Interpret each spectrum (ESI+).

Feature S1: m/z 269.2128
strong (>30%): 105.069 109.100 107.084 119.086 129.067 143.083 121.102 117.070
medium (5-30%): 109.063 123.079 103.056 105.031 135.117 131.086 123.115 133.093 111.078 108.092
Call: By mass alone: 135.117 C10H15+, 121.102 C9H13+. Formula: undetermined. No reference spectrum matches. Elutes at 34.3 min.

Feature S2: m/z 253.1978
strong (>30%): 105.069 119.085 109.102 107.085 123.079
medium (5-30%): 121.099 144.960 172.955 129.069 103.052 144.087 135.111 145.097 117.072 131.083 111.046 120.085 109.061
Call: By mass alone: 107.085 C8H11+. Formula: undetermined. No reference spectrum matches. Elutes at 34.3 min.

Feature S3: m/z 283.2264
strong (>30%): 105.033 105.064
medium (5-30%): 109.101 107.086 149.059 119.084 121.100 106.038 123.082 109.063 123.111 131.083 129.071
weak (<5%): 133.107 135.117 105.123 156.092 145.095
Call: Tentative composition C17H31O3+. The call may need more than this one scan. (p = 0.56). Elutes at 34.4 min.

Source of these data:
Listed for the study as a whole: rat, mouse
Acquired on: 6530 QTOF/MS
Preparation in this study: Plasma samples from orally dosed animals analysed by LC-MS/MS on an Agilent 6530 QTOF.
Material: plasma
Project: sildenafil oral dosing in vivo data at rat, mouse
Tags: sildenafil, in vivo, oral dosing, rat, mouse
